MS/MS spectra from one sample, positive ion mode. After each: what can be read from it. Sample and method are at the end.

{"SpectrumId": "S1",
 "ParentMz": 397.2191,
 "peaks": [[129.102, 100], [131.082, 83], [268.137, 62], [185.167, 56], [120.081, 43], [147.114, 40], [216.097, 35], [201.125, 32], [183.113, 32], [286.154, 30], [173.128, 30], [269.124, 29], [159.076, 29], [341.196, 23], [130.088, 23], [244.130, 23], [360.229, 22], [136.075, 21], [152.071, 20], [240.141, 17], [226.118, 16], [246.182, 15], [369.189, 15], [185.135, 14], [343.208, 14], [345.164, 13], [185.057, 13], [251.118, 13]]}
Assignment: Precursor loses C2H4 to 369.189. Low-mass fragments fit 130.088 C6H12NO2+, 120.081 C8H10N+. Possible markers: 120.081 (phenylalanine immonium). Eluted at 3.5 min.

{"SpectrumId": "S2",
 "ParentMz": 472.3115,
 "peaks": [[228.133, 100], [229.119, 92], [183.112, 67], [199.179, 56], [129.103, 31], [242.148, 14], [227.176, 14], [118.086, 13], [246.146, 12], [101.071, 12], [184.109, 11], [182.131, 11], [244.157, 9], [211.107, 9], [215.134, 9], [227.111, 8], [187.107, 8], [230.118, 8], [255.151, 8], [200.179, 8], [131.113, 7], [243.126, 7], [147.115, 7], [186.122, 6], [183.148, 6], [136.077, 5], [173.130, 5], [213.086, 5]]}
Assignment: Ion formula probably C22H42N5O6+. Estimated probability 0.51. Eluted at 3.5 min.
Peak formulas, by exact mass: 101.071 C4H9N2O+; 118.086 C5H12NO2+; 129.103 C6H13N2O+; 136.077 C8H10NO+; 147.115 C11H15+; 173.130 C8H17N2O2+; 183.112 C9H15N2O2+; 184.109 C8H14N3O2+; 186.122 C8H16N3O2+; 187.107 C8H15N2O3+; 199.179 C11H23N2O+; 211.107 C10H15N2O3+; 213.086 C9H13N2O4+; 227.176 C12H23N2O2+; 228.133 C10H18N3O3+; 229.119 C10H17N2O4+; 230.118 C14H16NO2+; 246.146 C10H20N3O4+; 255.151 C16H19N2O+

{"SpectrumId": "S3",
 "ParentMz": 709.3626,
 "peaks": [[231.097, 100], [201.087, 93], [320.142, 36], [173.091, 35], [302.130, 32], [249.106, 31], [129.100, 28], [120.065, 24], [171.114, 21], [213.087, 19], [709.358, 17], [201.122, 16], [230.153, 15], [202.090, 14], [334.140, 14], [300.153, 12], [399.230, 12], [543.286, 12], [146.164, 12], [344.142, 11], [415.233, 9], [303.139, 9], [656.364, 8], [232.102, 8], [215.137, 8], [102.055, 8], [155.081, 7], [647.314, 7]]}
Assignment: Low-mass fragments fit 146.164 C7H20N3+, 120.065 C4H10NO3+, 102.055 C4H8NO2+. Eluted at 3.6 min.

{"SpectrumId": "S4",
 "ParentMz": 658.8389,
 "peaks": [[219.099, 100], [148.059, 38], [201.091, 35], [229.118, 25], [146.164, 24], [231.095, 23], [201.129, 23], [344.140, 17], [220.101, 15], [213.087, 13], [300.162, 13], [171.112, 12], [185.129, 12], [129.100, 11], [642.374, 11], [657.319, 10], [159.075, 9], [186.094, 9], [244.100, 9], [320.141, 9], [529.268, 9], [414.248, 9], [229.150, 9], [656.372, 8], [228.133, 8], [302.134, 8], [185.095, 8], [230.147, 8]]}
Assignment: Low-mass fragments fit 146.164 C7H20N3+. Eluted at 3.6 min.

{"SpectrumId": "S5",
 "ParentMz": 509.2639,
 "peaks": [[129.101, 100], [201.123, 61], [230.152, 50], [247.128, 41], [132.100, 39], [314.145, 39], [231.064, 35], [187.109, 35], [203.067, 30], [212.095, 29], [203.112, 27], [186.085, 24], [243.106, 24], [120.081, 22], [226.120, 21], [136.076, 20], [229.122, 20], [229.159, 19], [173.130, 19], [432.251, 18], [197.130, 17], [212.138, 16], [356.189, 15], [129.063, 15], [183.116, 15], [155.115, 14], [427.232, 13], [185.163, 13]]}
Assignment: Precursor loses C12H20O10 to 185.163. Eluted at 3.7 min.

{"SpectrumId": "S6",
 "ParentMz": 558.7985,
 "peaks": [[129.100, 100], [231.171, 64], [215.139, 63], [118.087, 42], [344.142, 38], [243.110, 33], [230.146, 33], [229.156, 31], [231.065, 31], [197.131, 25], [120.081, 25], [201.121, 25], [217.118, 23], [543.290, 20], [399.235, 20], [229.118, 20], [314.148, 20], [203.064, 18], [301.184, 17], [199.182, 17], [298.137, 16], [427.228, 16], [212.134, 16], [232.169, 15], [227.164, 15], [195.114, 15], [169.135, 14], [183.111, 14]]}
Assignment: Low-mass fragments fit 120.081 C8H10N+, 118.087 C5H12NO2+. Possible markers: 120.081 (phenylalanine immonium). Eluted at 3.7 min.

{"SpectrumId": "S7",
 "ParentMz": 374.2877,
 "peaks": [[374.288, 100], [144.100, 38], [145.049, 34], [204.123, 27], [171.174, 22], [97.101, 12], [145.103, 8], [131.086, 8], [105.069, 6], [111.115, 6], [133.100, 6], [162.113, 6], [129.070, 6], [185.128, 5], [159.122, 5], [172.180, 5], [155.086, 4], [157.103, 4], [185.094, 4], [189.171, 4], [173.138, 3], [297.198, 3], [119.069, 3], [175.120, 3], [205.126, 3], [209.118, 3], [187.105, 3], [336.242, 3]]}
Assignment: Low-mass fragments fit 131.086 C10H11+, 119.069 C5H11O3+, 97.101 C7H13+. Eluted at 4.7 min.

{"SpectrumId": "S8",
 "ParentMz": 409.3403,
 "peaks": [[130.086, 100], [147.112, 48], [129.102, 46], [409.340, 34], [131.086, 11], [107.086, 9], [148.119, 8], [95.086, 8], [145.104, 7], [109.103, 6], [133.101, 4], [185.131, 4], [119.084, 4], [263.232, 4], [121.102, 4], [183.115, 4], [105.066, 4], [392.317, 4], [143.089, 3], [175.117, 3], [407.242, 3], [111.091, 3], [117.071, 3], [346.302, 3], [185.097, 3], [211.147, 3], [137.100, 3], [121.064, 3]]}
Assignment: Ion C24H45N2O3+, likely [M+H]+ of C24H44N2O3; structure open. Class: Carboxylic acids and derivatives. Estimated probability 0.90. Eluted at 5.4 min.
Peak formulas, by exact mass: 95.086 C7H11+; 107.086 C8H11+; 119.084 C9H11+; 121.102 C9H13+; 129.102 C6H13N2O+; 130.086 C6H12NO2+; 133.101 C10H13+; 147.112 C6H15N2O2+; 185.131 C14H17+; 263.232 C13H31N2O3+; 409.340 precursor

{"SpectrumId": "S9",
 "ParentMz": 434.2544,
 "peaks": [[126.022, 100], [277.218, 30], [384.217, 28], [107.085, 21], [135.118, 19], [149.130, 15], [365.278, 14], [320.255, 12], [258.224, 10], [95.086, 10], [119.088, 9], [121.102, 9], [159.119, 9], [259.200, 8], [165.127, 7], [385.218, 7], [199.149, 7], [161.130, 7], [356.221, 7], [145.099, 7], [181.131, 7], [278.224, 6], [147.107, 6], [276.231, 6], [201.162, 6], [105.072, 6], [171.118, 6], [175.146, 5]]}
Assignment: Ion formula probably C21H40NO6S+. Estimated probability 0.87. Eluted at 5.7 min.
Peak formulas, by exact mass: 95.086 C7H11+; 105.072 C5H13S+; 107.085 C8H11+; 119.088 C6H15S+; 121.102 C9H13+; 126.022 C2H8NO3S+; 159.119 C9H19S+; 165.127 C11H17O+; 171.118 C13H15+; 199.149 C15H19+; 201.162 C15H21+; 258.224 C15H32NS+; 276.231 C18H30NO+; 356.221 C19H34NO3S+; 384.217 C20H34NO4S+

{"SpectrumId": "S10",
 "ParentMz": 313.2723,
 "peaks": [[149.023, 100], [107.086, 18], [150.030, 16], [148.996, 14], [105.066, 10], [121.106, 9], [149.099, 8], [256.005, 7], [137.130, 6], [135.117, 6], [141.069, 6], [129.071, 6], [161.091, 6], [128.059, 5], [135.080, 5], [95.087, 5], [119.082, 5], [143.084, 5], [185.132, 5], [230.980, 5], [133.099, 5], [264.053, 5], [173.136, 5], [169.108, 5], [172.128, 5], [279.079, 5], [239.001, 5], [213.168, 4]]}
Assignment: Ion formula probably C19H37O3+. Eluted at 6.3 min.

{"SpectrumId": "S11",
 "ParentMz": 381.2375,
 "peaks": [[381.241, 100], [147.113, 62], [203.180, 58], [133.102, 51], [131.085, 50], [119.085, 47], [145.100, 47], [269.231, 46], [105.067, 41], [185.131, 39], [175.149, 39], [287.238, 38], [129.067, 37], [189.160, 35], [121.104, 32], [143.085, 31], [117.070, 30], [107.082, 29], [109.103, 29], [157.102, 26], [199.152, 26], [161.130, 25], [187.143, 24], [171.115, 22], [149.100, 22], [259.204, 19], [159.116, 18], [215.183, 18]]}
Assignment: Low-mass fragments fit 133.102 C10H13+, 117.070 C9H9+. Eluted at 6.9 min.

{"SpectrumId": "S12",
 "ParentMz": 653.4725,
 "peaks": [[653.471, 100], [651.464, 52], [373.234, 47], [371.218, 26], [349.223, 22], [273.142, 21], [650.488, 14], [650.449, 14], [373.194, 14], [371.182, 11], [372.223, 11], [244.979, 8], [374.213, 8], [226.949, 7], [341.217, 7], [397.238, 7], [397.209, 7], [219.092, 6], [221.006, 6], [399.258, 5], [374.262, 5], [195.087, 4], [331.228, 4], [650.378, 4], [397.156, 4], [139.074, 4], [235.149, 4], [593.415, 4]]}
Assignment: Formula candidates: C36H65N2O8+ (score 0.08, explains 83%). Eluted at 8.7 min.

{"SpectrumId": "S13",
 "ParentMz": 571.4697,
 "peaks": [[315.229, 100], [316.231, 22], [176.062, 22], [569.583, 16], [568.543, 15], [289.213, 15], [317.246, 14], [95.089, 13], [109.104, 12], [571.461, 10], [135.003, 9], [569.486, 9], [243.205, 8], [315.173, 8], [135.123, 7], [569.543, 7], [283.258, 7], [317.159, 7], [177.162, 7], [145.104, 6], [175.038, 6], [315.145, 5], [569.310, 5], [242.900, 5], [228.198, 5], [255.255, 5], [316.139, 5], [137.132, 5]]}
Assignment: Ion formula probably C37H63O4+. Estimated probability 0.53. Eluted at 10.3 min.
Peak formulas, by exact mass: 137.132 C10H17+; 175.038 C10H7O3+; 177.162 C13H21+; 315.229 C21H31O2+; 317.246 C21H33O2+

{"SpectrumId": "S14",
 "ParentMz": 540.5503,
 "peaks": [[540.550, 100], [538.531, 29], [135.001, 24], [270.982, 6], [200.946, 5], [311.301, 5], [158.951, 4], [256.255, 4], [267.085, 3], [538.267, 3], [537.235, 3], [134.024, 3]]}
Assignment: Likely inorganic or metal-containing ion. A better scan would help confirm this. Estimated probability 0.78. Eluted at 11.1 min.

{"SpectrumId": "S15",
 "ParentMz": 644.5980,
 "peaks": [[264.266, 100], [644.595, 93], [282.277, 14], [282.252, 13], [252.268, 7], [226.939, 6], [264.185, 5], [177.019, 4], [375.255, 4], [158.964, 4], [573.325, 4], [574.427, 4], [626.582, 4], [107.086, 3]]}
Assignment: Ion formula probably C40H79NNaO3+. This ion alone may not settle the call. Estimated probability 0.53. Eluted at 11.5 min.
Peak formulas, by exact mass: 252.268 C17H34N+; 282.277 C18H36NO+; 644.595 precursor

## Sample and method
Source given for the study: animalia
Acquired on: maXis
Preparation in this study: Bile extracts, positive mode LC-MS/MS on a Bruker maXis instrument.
Material: bile
Method: positive mode LC-MS/MS, maXis
Data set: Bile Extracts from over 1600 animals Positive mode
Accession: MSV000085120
